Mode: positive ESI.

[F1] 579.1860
Peak: 53.0394 / 8.7 C4H5+ | Peak: 55.0550 / 11.6 C4H7+ | Peak: 69.0453 / 6.8 |
Peak: 83.0497 / 9.2 C5H7O+ | Peak: 95.0496 / 11.8 C6H7O+ | Peak: 99.0446 / 15.5 C5H7O2+ |
Peak: 105.0339 / 100.0 C7H5O+ | Peak: 127.0392 / 7.0 C6H7O3+ | Peak: 207.1015 / 6.7 C12H15O3+ |
Peak: 263.0705 / 8.7 C17H11O3+ | Peak: 265.0500 / 5.7 C16H9O4+ | Peak: 280.0725 / 7.2 |
Peak: 292.0717 / 8.7 | Peak: 295.0605 / 7.3 C17H11O5+ | Peak: 297.0755 / 9.8 C17H13O5+ |
Peak: 313.0711 / 5.8 C17H13O6+ | Peak: 322.0836 / 5.9 | Peak: 323.0915 / 35.5 C19H15O5+ |
Peak: 324.0959 / 7.9 | Peak: 325.0711 / 8.4 C18H13O6+ | Peak: 326.0784 / 15.1 C18H14O6+• |
Peak: 340.0936 / 8.3 | Peak: 353.1010 / 18.4 | Peak: 355.1172 / 14.8 C20H19O6+ |
Peak: 357.0972 / 21.3 C19H17O7+ | Peak: 367.1169 / 8.0 | Peak: 397.1277 / 14.6 C22H21O7+ |
Peak: 579.1810 / 11.0 C31H31O11+ (precursor)
Annotation?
Best ion formula, uncertain: C31H31O11+. Confidence 0.72. Collision energy 27.5.

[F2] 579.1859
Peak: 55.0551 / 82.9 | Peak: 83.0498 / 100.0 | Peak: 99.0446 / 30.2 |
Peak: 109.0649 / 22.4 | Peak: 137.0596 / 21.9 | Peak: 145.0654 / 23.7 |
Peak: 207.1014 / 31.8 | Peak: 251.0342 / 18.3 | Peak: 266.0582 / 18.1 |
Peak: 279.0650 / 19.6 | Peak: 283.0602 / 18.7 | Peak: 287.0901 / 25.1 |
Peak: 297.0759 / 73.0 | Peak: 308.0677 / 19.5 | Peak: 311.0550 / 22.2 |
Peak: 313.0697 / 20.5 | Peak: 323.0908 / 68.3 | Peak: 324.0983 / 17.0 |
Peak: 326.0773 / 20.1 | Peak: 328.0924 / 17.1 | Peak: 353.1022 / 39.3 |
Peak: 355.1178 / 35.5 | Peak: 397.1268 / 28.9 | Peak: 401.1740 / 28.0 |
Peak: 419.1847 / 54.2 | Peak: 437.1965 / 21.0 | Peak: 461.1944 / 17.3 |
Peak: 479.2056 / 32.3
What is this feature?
Small ions: 109.0649 C7H9O+, 99.0446 C5H7O2+. Formula: undetermined. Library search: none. Collision energy 27.5.

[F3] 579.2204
Peak: 69.0343 / 0.5 C4H5O+ | Peak: 81.0706 / 0.5 C6H9+ | Peak: 105.0705 / 0.5 C8H9+ |
Peak: 127.0390 / 0.6 C6H7O3+ | Peak: 137.0602 / 0.8 C8H9O2+ | Peak: 159.0420 / 1.0 C8H8NaO2+ |
Peak: 189.0521 / 1.0 C9H10NaO3+ | Peak: 204.0758 / 5.5 C10H13NaO3+• | Peak: 205.0842 / 0.7 C10H14NaO3+ |
Peak: 215.0681 / 1.3 C11H12NaO3+ | Peak: 216.0750 / 0.5 | Peak: 231.0634 / 0.6 C11H12NaO4+ |
Peak: 303.0497 / 1.4 C15H11O7+ | Peak: 325.1046 / 0.6 C17H18NaO5+ | Peak: 367.1158 / 0.6 C19H20NaO6+ |
Peak: 381.1327 / 0.7 | Peak: 397.1266 / 0.7 C20H22NaO7+ | Peak: 499.2327 / 0.9 |
Peak: 526.2182 / 0.5 | Peak: 579.2197 / 100.0 C30H36NaO10+ (precursor)
Best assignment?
Likely formula C30H36O10 ([M+Na]+, ion C30H36NaO10+). Confidence 0.82. Collision energy 27.5.
Structure candidates for C30H36O10 [M+Na]+, most likely first: COc1cc(C(O)C(CO)Oc2ccc(CC3COC(c4ccc(O)c(OC)c4)C3CO)cc2OC)ccc1O (0.17) | COc1cc(CC2COC(c3ccc(OC(CO)C(O)c4ccc(O)c(OC)c4)c(OC)c3)C2CO)ccc1O (0.14) | COC1=CC2(C=CC1=O)C(CO)C(c1ccc(O)c(OC)c1)OC2C(CO)Oc1ccc(CCCO)cc1OC (0.14) | something else (0.55)

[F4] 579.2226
Peak: 53.0394 / 4.5 C4H5+ | Peak: 55.0551 / 74.0 C4H7+ | Peak: 67.0551 / 17.0 C5H7+ |
Peak: 79.0550 / 13.2 C6H7+ | Peak: 81.0705 / 14.3 C6H9+ | Peak: 83.0498 / 70.2 C5H7O+ |
Peak: 91.0548 / 9.7 C7H7+ | Peak: 93.0706 / 12.8 C7H9+ | Peak: 95.0861 / 12.4 C7H11+ |
Peak: 105.0704 / 9.4 C8H9+ | Peak: 107.0860 / 7.0 C8H11+ | Peak: 109.1014 / 5.2 C8H13+ |
Peak: 117.0701 / 5.2 C9H9+ | Peak: 119.0859 / 6.5 C9H11+ | Peak: 121.1013 / 7.2 C9H13+ |
Peak: 133.1016 / 6.1 C10H13+ | Peak: 135.1170 / 4.7 C10H15+ | Peak: 145.1012 / 6.2 C11H13+ |
Peak: 163.1120 / 5.0 C11H15O+ | Peak: 227.1282 / 5.4 C12H19O4+ | Peak: 333.0753 / 5.0 C20H13O5+ |
Peak: 335.2580 / 7.6 | Peak: 336.2603 / 5.1 | Peak: 348.0988 / 4.6 |
Peak: 349.1075 / 6.5 C21H17O5+ | Peak: 364.0933 / 5.5 | Peak: 379.1175 / 100.0 C22H19O6+ |
Peak: 380.1199 / 8.9
What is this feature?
Best ion formula, uncertain: C32H35O10+. Confidence 0.85. Collision energy 27.5.

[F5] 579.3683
Peak: 67.0550 / 8.4 C5H7+ | Peak: 69.0707 / 6.0 C5H9+ | Peak: 79.0550 / 5.8 C6H7+ |
Peak: 81.0705 / 15.6 C6H9+ | Peak: 91.0548 / 12.5 C7H7+ | Peak: 93.0704 / 9.7 C7H9+ |
Peak: 95.0861 / 18.1 C7H11+ | Peak: 105.0703 / 38.3 C8H9+ | Peak: 107.0859 / 13.4 C8H11+ |
Peak: 109.1016 / 16.9 C8H13+ | Peak: 119.0858 / 34.6 C9H11+ | Peak: 121.1015 / 9.7 C9H13+ |
Peak: 123.1170 / 12.2 C9H15+ | Peak: 133.1013 / 19.8 C10H13+ | Peak: 147.1168 / 33.2 C11H15+ |
Peak: 149.1327 / 7.8 C11H17+ | Peak: 161.1326 / 29.9 C12H17+ | Peak: 166.0627 / 9.4 |
Peak: 181.0860 / 71.8 C10H13O3+ | Peak: 189.1639 / 11.6 C14H21+ | Peak: 193.0861 / 11.9 C11H13O3+ |
Peak: 203.1796 / 100.0 C15H23+ | Peak: 204.1871 / 28.0 C15H24+• | Peak: 220.1458 / 5.7 |
Peak: 221.1175 / 7.9 C13H17O3+ | Peak: 249.1490 / 6.4 C15H21O3+ | Peak: 251.1643 / 22.8 C15H23O3+ |
Peak: 579.3673 / 6.9 C36H51O6+ (precursor)
Best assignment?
Best ion formula, uncertain: C36H51O6+. Confidence 0.77. Collision energy 27.5.

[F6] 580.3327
Peak: 55.0551 / 20.8 C4H7+ | Peak: 67.0550 / 37.7 C5H7+ | Peak: 68.9877 / 36.9 |
Peak: 69.0708 / 18.7 C5H9+ | Peak: 79.0549 / 29.4 C6H7+ | Peak: 81.0706 / 43.9 C6H9+ |
Peak: 83.0498 / 17.7 C5H7O+ | Peak: 91.0549 / 22.4 C7H7+ | Peak: 93.0704 / 38.5 C7H9+ |
Peak: 95.0861 / 44.2 C7H11+ | Peak: 97.1018 / 20.8 C7H13+ | Peak: 105.0701 / 31.4 C8H9+ |
Peak: 107.0857 / 24.6 C8H11+ | Peak: 109.1017 / 20.4 C8H13+ | Peak: 117.0703 / 17.6 C9H9+ |
Peak: 119.0857 / 40.0 C9H11+ | Peak: 127.0392 / 21.9 C6H7O3+ | Peak: 129.0702 / 18.2 C10H9+ |
Peak: 145.1010 / 25.4 C11H13+ | Peak: 147.1171 / 21.2 C11H15+ | Peak: 155.0857 / 30.1 C12H11+ |
Peak: 169.1010 / 24.5 C13H13+ | Peak: 259.1483 / 17.9 C20H19+ | Peak: 269.1739 / 24.5 |
Peak: 291.1945 / 32.0 | Peak: 365.2330 / 47.8 | Peak: 383.2428 / 66.8 C21H35O6+ |
Peak: 459.2533 / 100.0
Best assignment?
Likely formula C27H46O12 ([M+NH4]+, ion C27H50NO12+). Confidence 0.92. Collision energy 27.5.

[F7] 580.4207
Peak: 55.0552 / 20.4 C4H7+ | Peak: 57.0343 / 7.6 C3H5O+ | Peak: 67.0550 / 42.9 C5H7+ |
Peak: 69.0365 / 9.1 | Peak: 69.0407 / 11.3 | Peak: 69.0707 / 22.3 C5H9+ |
Peak: 79.0549 / 19.8 C6H7+ | Peak: 81.0705 / 46.5 C6H9+ | Peak: 83.0861 / 13.1 C6H11+ |
Peak: 91.0550 / 13.3 C7H7+ | Peak: 93.0704 / 34.8 C7H9+ | Peak: 95.0860 / 52.1 C7H11+ |
Peak: 105.0704 / 12.9 C8H9+ | Peak: 107.0859 / 21.0 C8H11+ | Peak: 109.1016 / 14.9 C8H13+ |
Peak: 117.0702 / 7.0 C9H9+ | Peak: 119.0859 / 13.1 C9H11+ | Peak: 121.1014 / 15.4 C9H13+ |
Peak: 133.1013 / 8.8 C10H13+ | Peak: 135.1168 / 34.0 C10H15+ | Peak: 145.1013 / 20.1 C11H13+ |
Peak: 163.1118 / 32.4 C11H15O+ | Peak: 167.0703 / 7.7 C9H11O3+ | Peak: 227.1278 / 53.6 C12H19O4+ |
Peak: 283.1539 / 37.7 C15H23O5+ | Peak: 337.2733 / 100.0 C21H37O3+ | Peak: 338.2759 / 7.8 |
Peak: 545.3831 / 46.7 C33H53O6+ (loss of H2O + NH3)
Identity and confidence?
Best ion formula, uncertain: C33H58NO7+. Collision energy 27.5.

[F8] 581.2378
Peak: 55.0551 / 75.5 C4H7+ | Peak: 83.0498 / 100.0 C5H7O+ | Peak: 240.0777 / 3.6 |
Peak: 281.0816 / 7.5 C17H13O4+ | Peak: 293.0810 / 4.4 C18H13O4+ | Peak: 297.0766 / 5.6 C17H13O5+ |
Peak: 299.0917 / 4.2 C17H15O5+ | Peak: 308.1045 / 4.3 | Peak: 309.1129 / 7.8 C19H17O4+ |
Peak: 326.1140 / 5.0 | Peak: 327.0862 / 29.9 C18H15O6+ | Peak: 335.0909 / 5.6 C20H15O5+ |
Peak: 336.0990 / 3.8 | Peak: 339.1230 / 7.9 C20H19O5+ | Peak: 342.1098 / 46.9 C19H18O6+• |
Peak: 349.1064 / 7.3 | Peak: 351.0864 / 3.7 | Peak: 351.1242 / 4.5 C21H19O5+ |
Peak: 352.0923 / 3.7 | Peak: 359.1128 / 5.8 C19H19O7+ | Peak: 366.1098 / 3.8 |
Peak: 367.1180 / 8.1 C21H19O6+ | Peak: 371.1492 / 6.0 C21H23O6+ | Peak: 381.1332 / 37.8 C22H21O6+ |
Peak: 399.1438 / 30.2 C22H23O7+ | Peak: 409.1287 / 14.2 C23H21O7+ | Peak: 413.1588 / 5.5 |
Peak: 441.1542 / 4.2 C24H25O8+
What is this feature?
Best ion formula, uncertain: C32H37O10+. Confidence 0.80. Collision energy 27.5.

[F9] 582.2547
Peak: 69.0343 / 7.3 C4H5O+ | Peak: 79.0550 / 13.1 C6H7+ | Peak: 81.0706 / 70.8 C6H9+ |
Peak: 91.0548 / 9.5 C7H7+ | Peak: 95.0860 / 8.5 C7H11+ | Peak: 97.0652 / 5.3 C6H9O+ |
Peak: 105.0704 / 6.1 C8H9+ | Peak: 109.0652 / 26.7 C7H9O+ | Peak: 131.0857 / 5.2 C10H11+ |
Peak: 137.0598 / 100.0 C8H9O2+ | Peak: 147.0803 / 7.0 C10H11O+ | Peak: 159.0807 / 5.8 C11H11O+ |
Peak: 163.0756 / 5.5 C10H11O2+ | Peak: 175.0762 / 6.7 C11H11O2+ | Peak: 401.1609 / 5.8 C22H25O7+ |
Peak: 407.1882 / 7.1 | Peak: 417.1694 / 6.2 C26H25O5+ | Peak: 435.1805 / 18.7 C26H27O6+ |
Peak: 447.1780 / 5.4 | Peak: 453.1910 / 31.9 C26H29O7+ | Peak: 465.1917 / 10.9 C27H29O7+ |
Peak: 471.2005 / 21.3 | Peak: 483.1993 / 6.4 | Peak: 489.2120 / 30.4 C26H33O9+ (loss of C2H7NO3) |
Peak: 493.1847 / 11.7 | Peak: 511.1970 / 14.3 C28H31O9+ (loss of H9NO3) | Peak: 519.2205 / 5.1 |
Peak: 529.2067 / 8.6 C28H33O10+ (loss of 2 H2O + NH3)
What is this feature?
Best ion formula, uncertain: C28H40NO12+. Confidence 0.84. Collision energy 27.5.

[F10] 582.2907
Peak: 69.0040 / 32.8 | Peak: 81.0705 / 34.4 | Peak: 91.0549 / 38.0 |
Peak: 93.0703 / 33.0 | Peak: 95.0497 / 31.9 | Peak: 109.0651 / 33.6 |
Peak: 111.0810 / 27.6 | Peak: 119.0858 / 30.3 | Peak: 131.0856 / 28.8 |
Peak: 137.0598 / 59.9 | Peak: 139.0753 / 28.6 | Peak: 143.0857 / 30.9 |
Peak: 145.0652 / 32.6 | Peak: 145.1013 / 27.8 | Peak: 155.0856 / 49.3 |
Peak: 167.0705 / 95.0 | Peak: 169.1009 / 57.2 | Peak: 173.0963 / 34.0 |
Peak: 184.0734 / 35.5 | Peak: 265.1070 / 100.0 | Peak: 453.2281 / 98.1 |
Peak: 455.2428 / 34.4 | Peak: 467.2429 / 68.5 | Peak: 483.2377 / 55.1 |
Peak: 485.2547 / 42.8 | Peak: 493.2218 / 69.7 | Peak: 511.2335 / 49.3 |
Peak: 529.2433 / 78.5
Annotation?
Ranked ion formulas (unconfirmed): C29H44NO11+, score 0.74. Top candidate: [M+NH4]+ of C29H40O11. If C29H44NO11+: assigned ions: 529.2433 C29H37O9+, 511.2335 C29H35O8+, 493.2218 C29H33O7+, 485.2547 C28H37O7+, 483.2377 C28H35O7+, 467.2429 C28H35O6+, 455.2428 C27H35O6+, 453.2281 C27H33O6+, 265.1070 C14H17O5+, 173.0963 C12H13O+, 169.1009 C13H13+, 167.0705 C9H11O3+, 155.0856 C12H11+, 145.1013 C11H13+, 145.0652 C10H9O+, 143.0857 C11H11+, 139.0753 C8H11O2+, 137.0598 C8H9O2+, 131.0856 C10H11+, 119.0858 C9H11+, 111.0810 C7H11O+, 109.0651 C7H9O+, 95.0497 C6H7O+, 93.0703 C7H9+, 91.0549 C7H7+, 81.0705 C6H9+. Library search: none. Collision energy 27.5.

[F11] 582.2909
Peak: 69.0343 / 17.8 C4H5O+ | Peak: 81.0706 / 12.8 C6H9+ | Peak: 91.0550 / 12.0 C7H7+ |
Peak: 95.0496 / 9.1 C6H7O+ | Peak: 105.0704 / 11.1 C8H9+ | Peak: 109.0651 / 20.3 C7H9O+ |
Peak: 135.0804 / 18.8 C9H11O+ | Peak: 137.0598 / 30.5 C8H9O2+ | Peak: 139.0751 / 13.9 C8H11O2+ |
Peak: 149.0964 / 10.3 C10H13O+ | Peak: 165.0914 / 18.5 C10H13O2+ | Peak: 169.1016 / 10.6 C13H13+ |
Peak: 181.0861 / 12.3 C10H13O3+ | Peak: 185.0958 / 14.1 C13H13O+ | Peak: 187.1119 / 9.2 C13H15O+ |
Peak: 211.0964 / 19.2 C11H15O4+ | Peak: 213.0910 / 29.1 C14H13O2+ | Peak: 243.1010 / 22.7 |
Peak: 303.1223 / 41.5 C17H19O5+ | Peak: 421.2007 / 12.9 C26H29O5+ | Peak: 451.2097 / 10.0 |
Peak: 469.2221 / 28.6 C27H33O7+ | Peak: 487.2326 / 100.0 C27H35O8+ (loss of C2H9NO3) | Peak: 488.2342 / 11.2 |
Peak: 493.2215 / 18.8 C29H33O7+ (loss of H11NO4) | Peak: 511.2316 / 52.8 | Peak: 529.2429 / 64.4 C29H37O9+ (loss of 2 H2O + NH3) |
Peak: 547.2526 / 12.3
What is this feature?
Best ion formula, uncertain: C29H44NO11+. Confidence 0.84. Collision energy 27.5.

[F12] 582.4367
Peak: 55.0551 / 32.8 C4H7+ | Peak: 57.0344 / 14.7 C3H5O+ | Peak: 67.0551 / 60.1 C5H7+ |
Peak: 69.0702 / 19.4 C5H9+ | Peak: 69.0738 / 21.7 | Peak: 79.0550 / 27.2 C6H7+ |
Peak: 81.0342 / 47.6 C5H5O+ | Peak: 81.0706 / 69.9 C6H9+ | Peak: 83.0862 / 31.4 C6H11+ |
Peak: 85.0291 / 19.3 C4H5O2+ | Peak: 91.0548 / 31.5 C7H7+ | Peak: 93.0704 / 27.0 C7H9+ |
Peak: 95.0497 / 22.8 C6H7O+ | Peak: 95.0861 / 46.8 C7H11+ | Peak: 105.0702 / 27.1 C8H9+ |
Peak: 107.0859 / 13.4 C8H11+ | Peak: 109.1014 / 16.3 C8H13+ | Peak: 119.0858 / 23.2 C9H11+ |
Peak: 121.1016 / 15.3 C9H13+ | Peak: 133.1010 / 14.5 C10H13+ | Peak: 147.1164 / 20.3 C11H15+ |
Peak: 193.1224 / 33.3 C12H17O2+ | Peak: 211.1329 / 50.8 C12H19O3+ | Peak: 283.2635 / 16.5 C18H35O2+ |
Peak: 285.1696 / 38.4 C15H25O5+ | Peak: 337.2736 / 100.0 C21H37O3+ | Peak: 547.3990 / 98.7 C33H55O6+ (loss of H2O + NH3) |
Peak: 548.4008 / 11.8
Best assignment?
Best ion formula, uncertain: C33H60NO7+. Collision energy 27.5.

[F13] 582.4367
Peak: 55.0551 / 32.8 C4H7+ | Peak: 57.0344 / 14.7 C3H5O+ | Peak: 67.0551 / 60.1 C5H7+ |
Peak: 69.0702 / 19.4 C5H9+ | Peak: 69.0738 / 21.7 | Peak: 79.0550 / 27.2 C6H7+ |
Peak: 81.0342 / 47.6 C5H5O+ | Peak: 81.0706 / 69.9 C6H9+ | Peak: 83.0862 / 31.4 C6H11+ |
Peak: 85.0291 / 19.3 C4H5O2+ | Peak: 91.0548 / 31.5 C7H7+ | Peak: 93.0704 / 27.0 C7H9+ |
Peak: 95.0497 / 22.8 C6H7O+ | Peak: 95.0861 / 46.8 C7H11+ | Peak: 105.0702 / 27.1 C8H9+ |
Peak: 107.0859 / 13.4 C8H11+ | Peak: 109.1014 / 16.3 C8H13+ | Peak: 119.0858 / 23.2 C9H11+ |
Peak: 121.1016 / 15.3 C9H13+ | Peak: 133.1010 / 14.5 C10H13+ | Peak: 147.1164 / 20.3 C11H15+ |
Peak: 193.1224 / 33.3 C12H17O2+ | Peak: 211.1329 / 50.8 C12H19O3+ | Peak: 283.2635 / 16.5 C18H35O2+ |
Peak: 285.1696 / 38.4 C15H25O5+ | Peak: 337.2736 / 100.0 C21H37O3+ | Peak: 547.3990 / 98.7 C33H55O6+ (loss of H2O + NH3) |
Peak: 548.4008 / 11.8
Best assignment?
Best ion formula, uncertain: C33H60NO7+. Collision energy 27.5.

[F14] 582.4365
Peak: 55.0552 / 31.2 C4H7+ | Peak: 57.0343 / 18.1 C3H5O+ | Peak: 67.0551 / 68.0 C5H7+ |
Peak: 69.0706 / 23.4 C5H9+ | Peak: 79.0549 / 39.7 C6H7+ | Peak: 81.0342 / 51.5 C5H5O+ |
Peak: 81.0706 / 74.7 C6H9+ | Peak: 83.0497 / 20.2 C5H7O+ | Peak: 83.0863 / 31.9 C6H11+ |
Peak: 85.0289 / 23.3 C4H5O2+ | Peak: 91.0549 / 48.3 C7H7+ | Peak: 93.0704 / 41.5 C7H9+ |
Peak: 95.0496 / 24.7 C6H7O+ | Peak: 95.0860 / 38.4 C7H11+ | Peak: 105.0704 / 31.3 C8H9+ |
Peak: 107.0860 / 19.3 C8H11+ | Peak: 111.0809 / 17.4 C7H11O+ | Peak: 119.0857 / 22.6 C9H11+ |
Peak: 121.1014 / 18.7 C9H13+ | Peak: 133.1014 / 20.0 C10H13+ | Peak: 147.1167 / 19.9 C11H15+ |
Peak: 157.1013 / 21.7 C12H13+ | Peak: 193.1222 / 49.5 C12H17O2+ | Peak: 211.1329 / 100.0 C12H19O3+ |
Peak: 267.1588 / 20.2 C15H23O4+ | Peak: 285.1693 / 92.2 C15H25O5+ | Peak: 337.2734 / 91.9 C21H37O3+ |
Peak: 547.4000 / 82.9 C33H55O6+ (loss of H2O + NH3)
What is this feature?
Best ion formula, uncertain: C33H60NO7+. Collision energy 27.5.

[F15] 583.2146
Peak: 69.0647 / 2.9 | Peak: 137.0602 / 1.2 C8H9O2+ | Peak: 161.0968 / 1.3 C11H13O+ |
Peak: 162.1003 / 1.0 | Peak: 167.0701 / 2.0 C9H11O3+ | Peak: 173.0963 / 2.3 C12H13O+ |
Peak: 175.1119 / 1.5 C12H15O+ | Peak: 265.1070 / 2.1 C14H17O5+ | Peak: 266.1115 / 1.2 |
Peak: 269.1512 / 2.6 C16H22NaO2+ | Peak: 273.1098 / 18.5 C14H18NaO4+ | Peak: 290.1136 / 2.6 C14H19NaO5+• |
Peak: 301.1048 / 3.9 C15H18NaO5+ | Peak: 313.1410 / 5.8 C17H22NaO4+ | Peak: 322.1034 / 1.3 |
Peak: 345.1676 / 1.4 C18H26NaO5+ | Peak: 359.1486 / 1.4 C20H23O6+ | Peak: 363.1050 / 2.2 C16H20NaO8+ |
Peak: 417.1515 / 3.4 C20H26NaO8+ | Peak: 418.1581 / 1.0 | Peak: 442.2321 / 1.1 |
Peak: 453.2272 / 1.5 C27H33O6+ | Peak: 454.2309 / 5.7 | Peak: 456.2480 / 1.3 |
Peak: 482.2259 / 1.3 | Peak: 484.2419 / 2.6 | Peak: 555.2189 / 1.0 |
Peak: 583.2149 / 100.0 C29H36NaO11+ (precursor)
Identity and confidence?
Best ion formula, uncertain: C29H36NaO11+. Confidence 0.60. Collision energy 27.5.

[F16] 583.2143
Peak: 96.9901 / 0.7 C2H2NaO3+ | Peak: 97.9979 / 1.2 | Peak: 160.0496 / 0.7 |
Peak: 199.1098 / 0.6 C12H16NaO+ | Peak: 204.0764 / 0.8 | Peak: 227.1035 / 0.6 |
Peak: 229.0840 / 0.6 C12H14NaO3+ | Peak: 253.1563 / 5.7 C16H22NaO+ | Peak: 254.1629 / 1.1 |
Peak: 273.1098 / 4.0 C14H18NaO4+ | Peak: 290.1126 / 0.6 | Peak: 301.1046 / 1.1 C15H18NaO5+ |
Peak: 313.1407 / 1.4 C17H22NaO4+ | Peak: 315.1568 / 0.7 C17H24NaO4+ | Peak: 325.1418 / 0.7 C18H22NaO4+ |
Peak: 328.1641 / 0.6 | Peak: 343.1518 / 3.3 C18H24NaO5+ | Peak: 363.1058 / 1.1 C16H20NaO8+ |
Peak: 417.1536 / 2.1 C20H26NaO8+ | Peak: 491.2035 / 1.3 C27H32NaO7+ (loss of C2H4O4) | Peak: 493.1863 / 0.8 C28H29O8+ (loss of CH7NaO3) |
Peak: 509.2149 / 9.4 C27H34NaO8+ (loss of C2H2O3) | Peak: 510.2184 / 1.1 | Peak: 521.2151 / 1.2 C28H34NaO8+ (loss of CH2O3) |
Peak: 537.2092 / 3.2 C28H34NaO9+ (loss of CH2O2) | Peak: 539.2277 / 0.7 C28H36NaO9+ (loss of CO2) | Peak: 555.2183 / 0.8 |
Peak: 583.2147 / 100.0 C29H36NaO11+ (precursor)
What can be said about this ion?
Best ion formula, uncertain: C29H36NaO11+. Confidence 0.86. Collision energy 27.5.
Structure candidates for C29H36O11 [M+Na]+, most likely first: Myrothecine E, CC1(O)CCC23COC(=O)C=C4CCOC5(CCC=CC(=O)OC6CC7OC2C1CC7(O)C63C)C(O)C(=O)OC45 (0.37) | something else (0.63)

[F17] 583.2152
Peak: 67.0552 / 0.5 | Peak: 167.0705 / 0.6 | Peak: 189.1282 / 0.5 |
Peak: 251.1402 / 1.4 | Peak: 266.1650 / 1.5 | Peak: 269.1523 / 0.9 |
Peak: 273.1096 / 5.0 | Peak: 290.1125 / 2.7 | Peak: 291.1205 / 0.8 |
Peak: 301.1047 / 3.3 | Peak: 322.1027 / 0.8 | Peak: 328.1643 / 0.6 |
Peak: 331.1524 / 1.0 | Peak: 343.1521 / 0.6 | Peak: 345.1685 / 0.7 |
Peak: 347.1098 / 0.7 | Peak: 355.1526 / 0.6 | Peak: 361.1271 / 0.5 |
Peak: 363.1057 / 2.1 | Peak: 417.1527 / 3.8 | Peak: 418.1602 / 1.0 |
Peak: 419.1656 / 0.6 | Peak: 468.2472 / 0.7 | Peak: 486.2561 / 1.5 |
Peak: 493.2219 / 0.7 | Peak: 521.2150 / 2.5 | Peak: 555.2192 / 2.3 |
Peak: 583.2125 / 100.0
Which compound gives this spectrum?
Formula: undetermined. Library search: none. Collision energy 27.5.

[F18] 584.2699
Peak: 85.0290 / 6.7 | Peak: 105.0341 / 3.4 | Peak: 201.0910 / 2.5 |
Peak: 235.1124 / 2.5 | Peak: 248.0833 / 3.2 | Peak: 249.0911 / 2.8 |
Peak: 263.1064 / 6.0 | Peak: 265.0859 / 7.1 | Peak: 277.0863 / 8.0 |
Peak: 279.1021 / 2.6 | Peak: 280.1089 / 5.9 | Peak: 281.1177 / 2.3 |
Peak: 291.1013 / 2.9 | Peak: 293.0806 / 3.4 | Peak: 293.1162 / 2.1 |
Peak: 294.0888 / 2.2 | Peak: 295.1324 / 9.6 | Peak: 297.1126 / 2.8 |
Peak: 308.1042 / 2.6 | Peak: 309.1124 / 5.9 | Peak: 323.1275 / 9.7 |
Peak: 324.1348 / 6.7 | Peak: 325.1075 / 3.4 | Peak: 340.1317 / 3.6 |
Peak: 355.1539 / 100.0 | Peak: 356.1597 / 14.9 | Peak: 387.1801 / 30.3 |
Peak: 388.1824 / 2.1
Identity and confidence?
Likely formula C28H38O12 ([M+NH4]+, ion C28H42NO12+). Some main peaks are unassigned, so the spectrum may be mixed. Collision energy 27.5.

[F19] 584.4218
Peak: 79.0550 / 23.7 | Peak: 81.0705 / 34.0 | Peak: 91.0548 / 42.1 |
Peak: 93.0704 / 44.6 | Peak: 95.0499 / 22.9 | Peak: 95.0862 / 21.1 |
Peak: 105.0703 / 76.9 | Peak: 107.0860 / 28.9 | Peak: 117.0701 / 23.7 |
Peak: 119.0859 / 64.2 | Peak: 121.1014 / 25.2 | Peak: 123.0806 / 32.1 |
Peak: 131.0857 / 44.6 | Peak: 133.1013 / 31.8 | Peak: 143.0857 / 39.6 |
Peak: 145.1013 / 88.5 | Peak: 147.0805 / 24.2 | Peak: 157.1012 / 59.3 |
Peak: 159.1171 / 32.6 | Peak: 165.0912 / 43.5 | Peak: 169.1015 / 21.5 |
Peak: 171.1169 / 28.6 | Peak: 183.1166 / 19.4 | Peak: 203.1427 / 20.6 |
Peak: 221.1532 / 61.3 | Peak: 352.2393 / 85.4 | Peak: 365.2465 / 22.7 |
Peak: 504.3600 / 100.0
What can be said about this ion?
Small ions: 171.1169 C13H15+, 169.1015 C13H13+, 159.1171 C12H15+, 157.1012 C12H13+, 145.1013 C11H13+, 143.0857 C11H11+, 133.1013 C10H13+, 131.0857 C10H11+, 123.0806 C8H11O+, 121.1014 C9H13+, 119.0859 C9H11+, 117.0701 C9H9+, 107.0860 C8H11+, 105.0703 C8H9+, 93.0704 C7H9+, 91.0548 C7H7+, 81.0705 C6H9+. Ranked ion formulas (unconfirmed): C38H54N3O2+, score 0.09. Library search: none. Collision energy 27.5.

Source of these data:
Source given for the study: Schisandra chinensis
MS platform: Q Exactive
Title: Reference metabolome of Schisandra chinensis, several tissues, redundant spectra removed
